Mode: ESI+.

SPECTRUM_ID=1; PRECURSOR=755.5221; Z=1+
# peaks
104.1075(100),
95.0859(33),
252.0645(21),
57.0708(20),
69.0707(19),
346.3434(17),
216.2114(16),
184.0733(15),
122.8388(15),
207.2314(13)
Ion formula probably C42H76O9P+. Some main peaks are unassigned, so the spectrum may be mixed. Retention 17.9 min.

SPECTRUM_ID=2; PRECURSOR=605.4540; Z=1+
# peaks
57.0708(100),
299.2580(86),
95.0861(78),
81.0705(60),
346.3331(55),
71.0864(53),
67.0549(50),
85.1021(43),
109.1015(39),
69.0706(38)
By mass alone: 109.1015 C8H13+, 95.0861 C7H11+, 81.0705 C6H9+, 67.0549 C5H7+. Retention 21.3 min.

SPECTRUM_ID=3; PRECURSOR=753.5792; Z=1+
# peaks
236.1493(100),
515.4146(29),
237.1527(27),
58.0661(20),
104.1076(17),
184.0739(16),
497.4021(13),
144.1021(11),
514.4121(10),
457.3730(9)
By mass alone: 144.1021 C7H14NO2+, 104.1076 C5H14NO+. Possible markers: 104.1076 (choline). Retention 20.8 min.

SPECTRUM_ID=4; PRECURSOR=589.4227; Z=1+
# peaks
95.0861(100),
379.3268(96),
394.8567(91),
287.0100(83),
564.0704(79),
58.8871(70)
Ion formula probably C32H62O7P+. This scan alone may not settle the call. Retention 20.8 min.

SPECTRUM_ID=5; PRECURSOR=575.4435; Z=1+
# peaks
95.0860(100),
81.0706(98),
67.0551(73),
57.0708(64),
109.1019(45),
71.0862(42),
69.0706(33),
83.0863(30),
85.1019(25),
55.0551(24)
By mass alone: 109.1019 C8H13+, 95.0860 C7H11+, 85.1019 C6H13+, 83.0863 C6H11+, 81.0706 C6H9+, 71.0862 C5H11+, 69.0706 C5H9+. Retention 21.0 min.

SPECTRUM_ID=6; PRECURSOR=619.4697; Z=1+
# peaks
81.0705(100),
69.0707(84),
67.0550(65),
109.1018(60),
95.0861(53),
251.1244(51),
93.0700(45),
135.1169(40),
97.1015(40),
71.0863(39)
Ion formula probably C41H63O4+. Retention 21.0 min.
Peak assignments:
67.0550 C5H7+
69.0707 C5H9+
71.0863 C5H11+
81.0705 C6H9+
93.0700 C7H9+
95.0861 C7H11+
97.1015 C7H13+
109.1018 C8H13+
135.1169 C10H15+

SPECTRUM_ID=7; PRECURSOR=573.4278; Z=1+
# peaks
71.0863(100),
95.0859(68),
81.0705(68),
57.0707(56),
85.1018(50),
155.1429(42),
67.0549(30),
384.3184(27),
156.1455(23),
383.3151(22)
By mass alone: 95.0859 C7H11+, 85.1018 C6H13+, 81.0705 C6H9+, 67.0549 C5H7+. Retention 19.1 min.

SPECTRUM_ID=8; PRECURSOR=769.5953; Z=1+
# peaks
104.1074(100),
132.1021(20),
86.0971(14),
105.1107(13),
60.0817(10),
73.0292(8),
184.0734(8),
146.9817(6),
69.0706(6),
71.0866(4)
By mass alone: 132.1021 C6H14NO2+, 104.1074 C5H14NO+, 86.0971 C5H12N+, 69.0706 C5H9+. Possible markers: 104.1074 (choline). Retention 20.6 min.

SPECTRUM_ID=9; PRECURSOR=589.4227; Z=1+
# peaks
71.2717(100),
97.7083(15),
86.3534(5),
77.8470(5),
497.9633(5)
Ion formula probably C32H62O7P+. This scan alone may not settle the call. Some main peaks are unassigned, so the spectrum may be mixed. Retention 18.8 min.

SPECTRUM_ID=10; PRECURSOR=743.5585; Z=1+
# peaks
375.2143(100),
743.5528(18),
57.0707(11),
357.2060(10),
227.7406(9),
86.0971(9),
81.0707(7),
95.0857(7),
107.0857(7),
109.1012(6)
By mass alone: 109.1012 C8H13+, 107.0857 C8H11+, 95.0857 C7H11+, 86.0971 C5H12N+, 81.0707 C6H9+. Retention 20.8 min.

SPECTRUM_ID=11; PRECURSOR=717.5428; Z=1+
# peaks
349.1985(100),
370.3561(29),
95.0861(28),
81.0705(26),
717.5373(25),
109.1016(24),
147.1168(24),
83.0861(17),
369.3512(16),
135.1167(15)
By mass alone: 109.1016 C8H13+, 95.0861 C7H11+, 83.0861 C6H11+, 81.0705 C6H9+. Retention 21.2 min.

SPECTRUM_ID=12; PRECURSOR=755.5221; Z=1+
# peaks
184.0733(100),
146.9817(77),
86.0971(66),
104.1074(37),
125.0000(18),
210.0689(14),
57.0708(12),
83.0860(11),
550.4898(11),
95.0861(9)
By mass alone: 104.1074 C5H14NO+, 95.0861 C7H11+, 86.0971 C5H12N+, 83.0860 C6H11+. Possible markers: 104.1074 (choline). Retention 18.3 min.

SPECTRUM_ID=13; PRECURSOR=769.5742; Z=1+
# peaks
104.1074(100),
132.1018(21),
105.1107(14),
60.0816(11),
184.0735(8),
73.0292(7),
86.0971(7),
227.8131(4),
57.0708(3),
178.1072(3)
By mass alone: 104.1074 C5H14NO+, 86.0971 C5H12N+, 73.0292 C3H5O2+. Possible markers: 104.1074 (choline). Retention 20.4 min.

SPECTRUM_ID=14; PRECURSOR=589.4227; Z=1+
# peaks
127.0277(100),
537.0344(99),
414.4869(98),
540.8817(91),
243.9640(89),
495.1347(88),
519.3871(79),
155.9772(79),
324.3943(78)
Ion formula probably C32H62O7P+. This scan alone may not settle the call. Retention 18.9 min.

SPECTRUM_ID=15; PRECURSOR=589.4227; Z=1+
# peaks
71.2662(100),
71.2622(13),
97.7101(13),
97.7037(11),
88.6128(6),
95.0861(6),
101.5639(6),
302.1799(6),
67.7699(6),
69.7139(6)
Ion formula probably C32H62O7P+. This scan alone may not settle the call. Some main peaks are unassigned, so the spectrum may be mixed. Retention 18.6 min.

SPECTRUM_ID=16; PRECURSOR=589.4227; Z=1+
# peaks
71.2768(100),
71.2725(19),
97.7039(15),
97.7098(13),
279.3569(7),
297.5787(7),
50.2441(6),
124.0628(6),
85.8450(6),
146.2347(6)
Ion formula probably C32H62O7P+. This scan alone may not settle the call. Some main peaks are unassigned, so the spectrum may be mixed. Retention 19.0 min.

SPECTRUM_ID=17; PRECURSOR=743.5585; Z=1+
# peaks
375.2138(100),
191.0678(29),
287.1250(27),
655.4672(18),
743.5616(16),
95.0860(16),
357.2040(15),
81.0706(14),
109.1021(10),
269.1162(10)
Ion formula probably C47H76NaO5+. Retention 21.3 min.

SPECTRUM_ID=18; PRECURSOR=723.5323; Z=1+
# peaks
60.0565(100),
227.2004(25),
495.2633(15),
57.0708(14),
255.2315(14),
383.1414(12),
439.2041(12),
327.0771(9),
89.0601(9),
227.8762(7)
By mass alone: 89.0601 C4H9O2+. Retention 19.5 min.

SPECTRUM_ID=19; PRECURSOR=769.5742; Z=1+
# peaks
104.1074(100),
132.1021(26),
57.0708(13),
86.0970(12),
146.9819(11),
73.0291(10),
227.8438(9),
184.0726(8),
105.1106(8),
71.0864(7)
By mass alone: 132.1021 C6H14NO2+, 104.1074 C5H14NO+, 86.0970 C5H12N+, 73.0291 C3H5O2+. Possible markers: 104.1074 (choline). Retention 20.9 min.

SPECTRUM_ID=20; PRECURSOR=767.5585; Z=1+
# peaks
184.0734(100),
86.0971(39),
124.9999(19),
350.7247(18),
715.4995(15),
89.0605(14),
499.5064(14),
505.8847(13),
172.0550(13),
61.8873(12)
By mass alone: 89.0605 C4H9O2+, 86.0971 C5H12N+. Retention 18.3 min.

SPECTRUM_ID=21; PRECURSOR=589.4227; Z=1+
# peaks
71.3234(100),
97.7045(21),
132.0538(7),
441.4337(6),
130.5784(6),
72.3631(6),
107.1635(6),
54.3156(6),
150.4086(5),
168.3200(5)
Ion formula probably C32H62O7P+. This scan alone may not settle the call. Some main peaks are unassigned, so the spectrum may be mixed. Retention 19.3 min.

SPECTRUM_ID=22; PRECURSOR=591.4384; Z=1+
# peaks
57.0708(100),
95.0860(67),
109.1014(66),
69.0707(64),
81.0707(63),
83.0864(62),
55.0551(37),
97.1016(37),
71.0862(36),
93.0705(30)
By mass alone: 109.1014 C8H13+, 97.1016 C7H13+, 95.0860 C7H11+, 93.0705 C7H9+, 81.0707 C6H9+, 71.0862 C5H11+. Retention 19.6 min.

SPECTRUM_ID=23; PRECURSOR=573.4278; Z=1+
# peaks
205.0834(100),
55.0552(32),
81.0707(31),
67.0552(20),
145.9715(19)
Likely formula C37H58O3 ([M+Na]+, ion C37H58NaO3+). This scan alone may not settle the call. (p = 0.77). Retention 20.1 min.
Peak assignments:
55.0552 C4H7+
67.0552 C5H7+
81.0707 C6H9+
205.0834 C10H14NaO3+

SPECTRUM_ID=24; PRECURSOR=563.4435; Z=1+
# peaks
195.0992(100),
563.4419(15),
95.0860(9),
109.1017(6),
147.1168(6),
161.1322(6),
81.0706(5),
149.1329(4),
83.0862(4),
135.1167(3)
Ion formula probably C36H60NaO3+. Likely class: Steroids and steroid derivatives. (p = 0.61). Retention 20.9 min.
Candidates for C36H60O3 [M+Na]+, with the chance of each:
CC(C)CCCC(C)C1CCC2C3CC=C4CC(OC(=O)CCCCCCCC=O)CCC4(C)C3CCC12C, p=0.34
CC(=O)CCCCCCC(=O)OC1CCC2(C)C(=CCC3C2CCC2(C)C(C(C)CCCC(C)C)CCC32)C1, p=0.07
none of these, p=0.59
Peak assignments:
81.0706 C6H9+
95.0860 C7H11+
109.1017 C8H13+
147.1168 C11H15+
149.1329 C11H17+
161.1322 C12H17+
195.0992 C9H16NaO3+
563.4419 C36H60NaO3+ precursor

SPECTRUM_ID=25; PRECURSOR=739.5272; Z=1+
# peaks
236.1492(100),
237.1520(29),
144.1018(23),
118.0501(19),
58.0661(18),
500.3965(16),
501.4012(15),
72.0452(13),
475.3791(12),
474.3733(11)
By mass alone: 118.0501 C4H8NO3+, 72.0452 C3H6NO+. Retention 20.6 min.

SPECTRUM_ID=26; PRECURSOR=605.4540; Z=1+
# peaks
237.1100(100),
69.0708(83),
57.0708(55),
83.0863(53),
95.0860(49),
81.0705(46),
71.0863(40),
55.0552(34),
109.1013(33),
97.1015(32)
By mass alone: 109.1013 C8H13+, 97.1015 C7H13+, 95.0860 C7H11+, 83.0863 C6H11+, 81.0705 C6H9+. Retention 20.3 min.

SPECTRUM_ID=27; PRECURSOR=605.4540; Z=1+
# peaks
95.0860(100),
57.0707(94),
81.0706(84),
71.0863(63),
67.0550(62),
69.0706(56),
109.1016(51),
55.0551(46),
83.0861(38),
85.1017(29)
By mass alone: 109.1016 C8H13+, 95.0860 C7H11+, 85.1017 C6H13+, 83.0861 C6H11+, 81.0706 C6H9+, 71.0863 C5H11+, 69.0706 C5H9+. Retention 19.9 min.

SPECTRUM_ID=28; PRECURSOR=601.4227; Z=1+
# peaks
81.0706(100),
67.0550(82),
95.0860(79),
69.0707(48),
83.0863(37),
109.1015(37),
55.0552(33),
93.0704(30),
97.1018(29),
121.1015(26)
By mass alone: 121.1015 C9H13+, 109.1015 C8H13+, 97.1018 C7H13+, 95.0860 C7H11+, 93.0704 C7H9+, 83.0863 C6H11+, 81.0706 C6H9+. Retention 21.0 min.

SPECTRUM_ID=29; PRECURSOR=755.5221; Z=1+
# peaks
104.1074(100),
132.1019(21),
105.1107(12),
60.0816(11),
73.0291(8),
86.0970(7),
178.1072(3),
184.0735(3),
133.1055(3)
By mass alone: 104.1074 C5H14NO+, 86.0970 C5H12N+, 73.0291 C3H5O2+. Possible markers: 104.1074 (choline). Retention 19.4 min.

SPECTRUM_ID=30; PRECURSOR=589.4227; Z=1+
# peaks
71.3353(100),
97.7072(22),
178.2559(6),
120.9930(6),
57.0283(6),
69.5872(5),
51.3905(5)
Ion formula probably C32H62O7P+. This scan alone may not settle the call. Some main peaks are unassigned, so the spectrum may be mixed. Retention 20.3 min.

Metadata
Source: Homo sapiens
Instrument: Q Exactive Plus
Study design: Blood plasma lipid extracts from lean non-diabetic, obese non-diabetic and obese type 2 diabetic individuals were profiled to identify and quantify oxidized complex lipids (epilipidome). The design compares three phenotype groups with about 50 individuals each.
Sample: extract: MTBE/methanol; material: blood plasma; clinical group: lean, no diabetes
Dataset: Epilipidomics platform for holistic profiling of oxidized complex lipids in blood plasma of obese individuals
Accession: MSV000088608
